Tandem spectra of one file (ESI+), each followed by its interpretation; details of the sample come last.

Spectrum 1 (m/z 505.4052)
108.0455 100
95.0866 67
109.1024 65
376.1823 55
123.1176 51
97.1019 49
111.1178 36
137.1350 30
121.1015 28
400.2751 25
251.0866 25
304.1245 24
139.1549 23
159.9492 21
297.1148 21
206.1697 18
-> By mass alone: 137.1350 C10H17+, 111.1178 C8H15+, 97.1019 C7H13+. Formula candidates: C30H53N2O4+ (68% of fragment height). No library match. Eluted at 4423 s.

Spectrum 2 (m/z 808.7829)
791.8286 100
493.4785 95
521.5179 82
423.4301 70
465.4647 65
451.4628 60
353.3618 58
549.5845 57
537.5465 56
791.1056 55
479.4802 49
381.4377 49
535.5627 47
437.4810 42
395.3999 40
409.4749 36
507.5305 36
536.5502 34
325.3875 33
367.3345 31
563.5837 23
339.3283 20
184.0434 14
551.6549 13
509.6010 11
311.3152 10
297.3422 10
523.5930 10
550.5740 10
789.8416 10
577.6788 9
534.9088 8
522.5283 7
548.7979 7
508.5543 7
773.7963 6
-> Tentative composition C51H102NO5+. A better scan would help confirm this. Eluted at 4390 s.

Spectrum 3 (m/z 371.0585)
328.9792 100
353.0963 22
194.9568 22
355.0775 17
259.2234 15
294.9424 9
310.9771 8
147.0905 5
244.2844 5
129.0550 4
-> Reads as metal adduct ion. A better scan would help confirm this. (p = 0.64). Eluted at 4427 s.

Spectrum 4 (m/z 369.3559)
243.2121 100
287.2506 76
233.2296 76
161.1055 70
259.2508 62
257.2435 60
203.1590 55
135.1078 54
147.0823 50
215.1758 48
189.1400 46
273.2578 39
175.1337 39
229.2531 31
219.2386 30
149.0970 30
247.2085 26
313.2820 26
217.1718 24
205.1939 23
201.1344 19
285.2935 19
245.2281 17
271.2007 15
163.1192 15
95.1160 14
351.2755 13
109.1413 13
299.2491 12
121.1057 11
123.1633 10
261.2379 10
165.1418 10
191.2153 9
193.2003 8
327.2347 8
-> The ion is C27H45+. A better scan would help confirm this. Much of the strong signal is not assigned to this ion. Eluted at 4397 s.

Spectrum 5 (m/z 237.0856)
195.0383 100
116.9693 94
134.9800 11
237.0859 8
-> Reads as calcium adduct ion (CaC8H21O3S+). (p = 0.93). Eluted at 4421 s.

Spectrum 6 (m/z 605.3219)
335.1816 100
549.2838 75
279.1048 46
271.2132 44
493.2307 25 C26H39O5P2+
297.1188 15
241.0889 12
215.1254 10
223.0126 8
353.1417 6
437.2068 5 C23H35O4P2+
243.1734 5
159.0288 5
587.5987 5
343.1374 5
213.1616 4
-> Likely Bis (2,4-di-tert-butylphenyl) pentaerythritol diphosphite, CC(C)(C)c1ccc(OP2OCC3(CO2)COP(Oc2ccc(C(C)(C)C)cc2C(C)(C)C)OC3)c(C(C)(C)C)c1 (C33H50O6P2, [M+H]+). Likely class: Benzene and substituted derivatives. A better scan would help confirm this. (p = 0.73). Eluted at 4425 s.
Ranked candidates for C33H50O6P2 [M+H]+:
Bis (2,4-di-tert-butylphenyl) pentaerythritol diphosphite, CC(C)(C)c1ccc(OP2OCC3(CO2)COP(Oc2ccc(C(C)(C)C)cc2C(C)(C)C)OC3)c(C(C)(C)C)c1, p=0.73
other, p=0.27

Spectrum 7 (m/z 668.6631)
423.4205 100 C28H55O2+
451.4543 62 C30H59O2+
283.3193 55
395.4326 44 C27H55O+
409.4200 33
255.2249 28
311.3826 26
353.3380 24
437.4651 23
367.3987 22 C25H51O+
479.5322 22
651.6124 20
339.3935 20
297.2692 19
381.3987 19
650.7297 17
465.5034 16 C32H65O+
325.3744 14
269.2379 12
507.5568 9 C35H71O+
227.2110 7
241.2087 5
623.4492 5
649.7110 4
-> A weak lead: Cer 42:0;O3, C42H85NO4, [M+H]+. A better scan would help confirm this. (p = 0.54). Eluted at 4423 s.

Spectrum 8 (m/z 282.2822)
282.2823 100 precursor
247.2447 30 C18H31+
265.2557 29 C18H33O+
97.1023 14 C7H13+
114.0926 11 C6H12NO+
111.1181 10 C8H15+
135.1183 10 C10H15+
95.0866 9 C7H11+
149.1341 8 C11H17+
128.1084 8 C7H14NO+
109.1024 7 C8H13+
121.1025 7 C9H13+
163.1499 7
142.1242 6 C8H16NO+
100.0768 6 C5H10NO+
156.1401 5 C9H18NO+
111.0817 5 C7H11O+
177.1658 5
97.0659 4 C6H9O+
123.1182 4 C9H15+
125.0974 4 C8H13O+
139.1132 4 C9H15O+
184.1715 4 C11H22NO+
170.1556 4 C10H20NO+
198.1874 4 C12H24NO+
125.1339 4 C9H17+
153.1289 3 C10H17O+
226.2190 3 C14H28NO+
191.1816 3
137.1339 3 C10H17+
212.2029 3 C13H26NO+
151.1496 3 C11H19+
165.1654 3 C12H21+
107.0867 3 C8H11+
167.1449 2 C11H19O+
195.1764 2 C13H23O+
-> A weak lead: FA 18:1 amide, C18H35NO, [M+H]+. (p = 0.53). Eluted at 4421 s.

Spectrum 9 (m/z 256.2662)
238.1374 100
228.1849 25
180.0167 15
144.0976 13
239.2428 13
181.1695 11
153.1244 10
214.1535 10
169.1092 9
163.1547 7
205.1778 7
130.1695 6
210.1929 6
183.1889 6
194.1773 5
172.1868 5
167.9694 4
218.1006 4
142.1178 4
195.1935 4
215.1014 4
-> Tentative composition C16H34NO+. A better scan would help confirm this. Much of the strong signal is not assigned to this ion. Eluted at 4384 s.

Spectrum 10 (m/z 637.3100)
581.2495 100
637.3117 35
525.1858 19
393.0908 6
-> Neutral losses: C4H8 to 581.2495. Formula candidates: C29H49O15+ (100% of fragment height). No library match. Eluted at 4384 s.

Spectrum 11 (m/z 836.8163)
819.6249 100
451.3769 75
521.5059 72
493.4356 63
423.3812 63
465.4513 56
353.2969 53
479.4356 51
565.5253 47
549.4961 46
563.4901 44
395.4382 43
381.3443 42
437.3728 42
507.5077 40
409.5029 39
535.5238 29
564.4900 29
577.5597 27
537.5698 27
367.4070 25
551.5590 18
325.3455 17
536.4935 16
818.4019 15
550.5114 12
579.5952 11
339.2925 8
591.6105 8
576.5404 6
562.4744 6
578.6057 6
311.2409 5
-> Tentative composition C53H106NO5+. A better scan would help confirm this. Eluted at 4429 s.

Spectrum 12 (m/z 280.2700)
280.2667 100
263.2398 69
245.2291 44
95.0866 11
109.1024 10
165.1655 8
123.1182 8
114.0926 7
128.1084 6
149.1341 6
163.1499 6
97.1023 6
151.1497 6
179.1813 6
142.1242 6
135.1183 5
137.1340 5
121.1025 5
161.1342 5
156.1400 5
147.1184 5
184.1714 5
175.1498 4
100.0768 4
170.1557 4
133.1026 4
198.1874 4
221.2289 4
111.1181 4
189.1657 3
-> No confident formula. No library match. Eluted at 4398 s.

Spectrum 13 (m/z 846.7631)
575.5291 100 C34H71O6+
547.4845 43
829.7930 36
573.5360 34 C38H69O3+
549.5374 32
601.5555 17 C40H73O3+
523.5399 8
603.5488 8
811.8074 7
577.5262 6 C37H69O4+
594.4399 5
561.5571 4
-> Tentative composition C53H100NO6+. Likely class: Glycerolipids. (p = 0.75). Eluted at 4416 s.

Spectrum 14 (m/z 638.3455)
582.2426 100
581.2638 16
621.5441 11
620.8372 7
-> Tentative composition C33H54NO7P2+. This ion alone may not settle the call. Much of the strong signal is not assigned to this ion. Eluted at 4383 s.

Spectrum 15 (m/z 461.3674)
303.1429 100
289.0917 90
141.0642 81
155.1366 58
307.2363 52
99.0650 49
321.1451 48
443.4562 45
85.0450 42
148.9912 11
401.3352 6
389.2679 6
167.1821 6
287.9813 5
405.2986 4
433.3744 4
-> Tentative composition C29H49O4+. A better scan would help confirm this. Much of the strong signal is not assigned to this ion. Eluted at 4389 s.

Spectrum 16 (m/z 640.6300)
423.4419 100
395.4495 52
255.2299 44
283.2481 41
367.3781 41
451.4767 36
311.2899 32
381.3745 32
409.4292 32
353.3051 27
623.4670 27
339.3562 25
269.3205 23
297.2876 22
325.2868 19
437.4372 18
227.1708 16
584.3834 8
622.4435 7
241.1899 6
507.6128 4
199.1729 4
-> Tentative composition C40H82NO4+. A better scan would help confirm this. Eluted at 4374 s.

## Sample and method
Species: Mus musculus
Instrument: LTQ Orbitrap Velos
Study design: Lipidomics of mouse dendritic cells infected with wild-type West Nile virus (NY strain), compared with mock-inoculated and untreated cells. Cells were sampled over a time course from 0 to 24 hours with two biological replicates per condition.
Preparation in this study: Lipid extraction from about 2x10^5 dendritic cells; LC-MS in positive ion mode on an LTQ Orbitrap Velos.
Run details: method: lipidomics, positive mode, LTQ Orbitrap Velos; treatment: West Nile virus wild type (WNV-NY); material: dendritic cells; time: 12 h
Project: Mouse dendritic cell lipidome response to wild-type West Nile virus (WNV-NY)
